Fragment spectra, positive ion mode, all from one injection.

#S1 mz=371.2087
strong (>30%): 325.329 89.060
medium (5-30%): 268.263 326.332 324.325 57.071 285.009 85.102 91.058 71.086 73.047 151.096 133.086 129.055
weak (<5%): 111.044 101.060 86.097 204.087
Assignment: Tentative composition C16H35O7S+. Some main peaks are unassigned, so the spectrum may be mixed. Eluted at 26.1 min.

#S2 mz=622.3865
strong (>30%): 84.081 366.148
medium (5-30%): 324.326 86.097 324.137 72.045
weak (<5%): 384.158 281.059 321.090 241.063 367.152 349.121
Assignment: Small ions: 86.097 C5H12N+, 84.081 C5H10N+, 72.045 C3H6NO+. Eluted at 39.0 min.

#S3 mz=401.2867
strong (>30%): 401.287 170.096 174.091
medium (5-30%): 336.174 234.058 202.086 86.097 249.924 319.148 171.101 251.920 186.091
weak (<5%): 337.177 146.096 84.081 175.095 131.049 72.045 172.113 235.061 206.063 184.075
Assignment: Small ions: 170.096 C12H12N+, 146.096 C10H12N+, 86.097 C5H12N+, 84.081 C5H10N+, 72.045 C3H6NO+. Eluted at 27.0 min.

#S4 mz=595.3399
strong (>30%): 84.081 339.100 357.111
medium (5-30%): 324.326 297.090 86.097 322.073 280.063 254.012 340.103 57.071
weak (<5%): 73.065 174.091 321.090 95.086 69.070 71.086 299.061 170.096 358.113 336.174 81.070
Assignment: Small ions: 86.097 C5H12N+, 84.081 C5H10N+, 57.071 C4H9+. Eluted at 39.2 min.

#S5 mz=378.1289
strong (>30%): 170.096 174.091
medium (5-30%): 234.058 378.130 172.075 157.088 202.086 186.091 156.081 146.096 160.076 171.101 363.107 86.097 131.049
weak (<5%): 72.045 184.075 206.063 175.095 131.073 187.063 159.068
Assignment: Reads as calcium adduct ion (CaC14H25N3O5Na+). (p = 0.57). Eluted at 30.2 min.

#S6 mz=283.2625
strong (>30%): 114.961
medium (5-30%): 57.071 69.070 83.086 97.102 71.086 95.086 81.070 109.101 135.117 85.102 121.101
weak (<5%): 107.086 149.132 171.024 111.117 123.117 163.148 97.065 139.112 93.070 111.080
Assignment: The ion is C18H35O2+. Some main peaks are unassigned, so the spectrum may be mixed. Eluted at 38.8 min.

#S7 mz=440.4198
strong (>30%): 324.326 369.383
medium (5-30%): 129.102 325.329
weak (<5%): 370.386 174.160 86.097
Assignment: Ranked ion formulas (unconfirmed): C26H54N3O2+ (score 0.81, explains 83%). If right, neutral C26H53N3O2, [M+H]+. Under C26H54N3O2+: assigned ions: 369.383 C23H49N2O+, 324.326 C21H42NO+, 129.102 C6H13N2O+. Eluted at 30.5 min.

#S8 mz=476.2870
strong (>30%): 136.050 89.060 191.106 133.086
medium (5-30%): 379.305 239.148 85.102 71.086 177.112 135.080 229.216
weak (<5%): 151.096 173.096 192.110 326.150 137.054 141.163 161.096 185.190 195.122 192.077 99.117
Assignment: Small ions: 89.060 C4H9O2+, 85.102 C6H13+, 71.086 C5H11+. Eluted at 26.5 min.

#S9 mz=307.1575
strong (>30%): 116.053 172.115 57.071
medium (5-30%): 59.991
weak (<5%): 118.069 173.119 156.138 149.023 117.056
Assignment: Small ions: 57.071 C4H9+. Ranked ion formulas (unconfirmed): C15H23N4OS+ (score 0.72, explains 84%). If right, neutral C15H22N4OS, [M+H]+. Eluted at 32.4 min.

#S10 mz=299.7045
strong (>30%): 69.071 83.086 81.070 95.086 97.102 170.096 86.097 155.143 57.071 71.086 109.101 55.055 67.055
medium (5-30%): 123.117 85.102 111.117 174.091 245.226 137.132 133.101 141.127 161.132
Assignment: Small ions: 97.102 C7H13+, 95.086 C7H11+, 83.086 C6H11+, 81.070 C6H9+, 69.071 C5H9+. Eluted at 36.3 min.

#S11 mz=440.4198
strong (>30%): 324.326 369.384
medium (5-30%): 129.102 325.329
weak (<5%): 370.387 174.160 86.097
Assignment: Ranked ion formulas (unconfirmed): C26H54N3O2+ (score 0.81, explains 84%). If right, neutral C26H53N3O2, [M+H]+. Under C26H54N3O2+: assigned ions: 369.384 C23H49N2O+, 324.326 C21H42NO+. Eluted at 27.0 min.

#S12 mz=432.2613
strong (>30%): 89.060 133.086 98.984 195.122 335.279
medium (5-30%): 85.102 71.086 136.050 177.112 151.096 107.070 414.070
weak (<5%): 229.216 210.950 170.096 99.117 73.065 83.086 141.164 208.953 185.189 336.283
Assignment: Tentatively CCCCCCCCCCOCCOCCOCCOCCOS(=O)(=O)O or a related isomer (C18H38O8S, [M+NH4]+). (p = 0.67). Eluted at 26.5 min.
Chance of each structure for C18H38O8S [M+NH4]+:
67% CCCCCCCCCCOCCOCCOCCOCCOS(=O)(=O)O
33% other

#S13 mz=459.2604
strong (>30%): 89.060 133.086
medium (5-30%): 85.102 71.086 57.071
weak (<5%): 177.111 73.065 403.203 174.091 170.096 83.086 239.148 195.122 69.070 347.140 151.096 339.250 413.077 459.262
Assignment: Small ions: 89.060 C4H9O2+, 85.102 C6H13+, 71.086 C5H11+, 57.071 C4H9+. Eluted at 26.7 min.

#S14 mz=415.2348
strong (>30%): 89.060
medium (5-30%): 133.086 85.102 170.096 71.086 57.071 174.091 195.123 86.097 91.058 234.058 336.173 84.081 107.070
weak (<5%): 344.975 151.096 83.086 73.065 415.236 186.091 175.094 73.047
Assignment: Tentatively CCCCCCCCCCOCCOCCOCCOCCOS(=O)(=O)O or a related isomer (C18H38O8S, [M+H]+). Class: Organic sulfuric acids and derivatives. (p = 0.62). Eluted at 26.2 min.
Chance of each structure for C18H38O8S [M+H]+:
62% CCCCCCCCCCOCCOCCOCCOCCOS(=O)(=O)O
38% other

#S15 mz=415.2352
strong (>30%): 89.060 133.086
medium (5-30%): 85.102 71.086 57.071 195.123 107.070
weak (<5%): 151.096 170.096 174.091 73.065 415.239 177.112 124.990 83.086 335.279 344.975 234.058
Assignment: Tentatively CCCCCCCCCCOCCOCCOCCOCCOS(=O)(=O)O or a related isomer (C18H38O8S, [M+H]+). Class: Organic sulfuric acids and derivatives. (p = 0.64). Eluted at 26.9 min.
Chance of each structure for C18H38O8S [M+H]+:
64% CCCCCCCCCCOCCOCCOCCOCCOS(=O)(=O)O
36% other

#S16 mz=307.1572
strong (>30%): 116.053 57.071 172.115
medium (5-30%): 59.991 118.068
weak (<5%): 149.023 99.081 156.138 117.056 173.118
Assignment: Small ions: 57.071 C4H9+. Ranked ion formulas (unconfirmed): C15H23N4OS+ (score 0.44, explains 85%). Eluted at 33.3 min.

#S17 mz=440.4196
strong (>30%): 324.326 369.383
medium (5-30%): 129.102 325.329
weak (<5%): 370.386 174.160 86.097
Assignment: Ranked ion formulas (unconfirmed): C26H54N3O2+ (score 0.81, explains 84%). If right, neutral C26H53N3O2, [M+H]+. Under C26H54N3O2+: main product ions: 369.383 C23H49N2O+, 324.326 C21H42NO+, 129.102 C6H13N2O+. Eluted at 28.6 min.

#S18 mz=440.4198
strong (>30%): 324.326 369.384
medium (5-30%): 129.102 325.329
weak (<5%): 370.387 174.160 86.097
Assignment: Ranked ion formulas (unconfirmed): C26H54N3O2+ (score 0.81, explains 84%). If right, neutral C26H53N3O2, [M+H]+. Under C26H54N3O2+: main product ions: 369.384 C23H49N2O+, 324.326 C21H42NO+, 129.102 C6H13N2O+. Eluted at 31.7 min.

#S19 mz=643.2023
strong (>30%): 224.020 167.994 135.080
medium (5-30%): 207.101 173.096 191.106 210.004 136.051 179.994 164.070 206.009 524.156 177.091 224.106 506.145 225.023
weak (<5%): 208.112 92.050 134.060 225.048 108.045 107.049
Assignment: C34H35N4O5S2+; most likely C34H34N4O5S2 as [M+H]+. No structure assigned. Class: Benzothiazoles. (p = 0.81). Eluted at 32.6 min.

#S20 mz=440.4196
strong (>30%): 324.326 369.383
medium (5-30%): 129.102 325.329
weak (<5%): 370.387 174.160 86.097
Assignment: Small ions: 129.102 C6H13N2O+. Ranked ion formulas (unconfirmed): C26H54N3O2+ (score 0.80, explains 81%). If right, neutral C26H53N3O2, [M+H]+. Eluted at 26.6 min.

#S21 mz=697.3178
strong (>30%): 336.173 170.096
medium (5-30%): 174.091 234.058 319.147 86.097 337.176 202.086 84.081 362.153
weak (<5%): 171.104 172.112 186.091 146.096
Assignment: Small ions: 170.096 C12H12N+, 86.097 C5H12N+, 84.081 C5H10N+. Eluted at 26.3 min.

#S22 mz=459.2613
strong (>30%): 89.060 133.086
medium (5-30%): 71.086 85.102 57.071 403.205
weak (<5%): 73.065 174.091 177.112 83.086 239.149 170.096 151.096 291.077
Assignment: Small ions: 133.086 C6H13O3+, 89.060 C4H9O2+, 85.102 C6H13+, 71.086 C5H11+, 57.071 C4H9+. Eluted at 27.1 min.

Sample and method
Source given for the study: environmental samples
Method: carboxylic derivatization
Dataset: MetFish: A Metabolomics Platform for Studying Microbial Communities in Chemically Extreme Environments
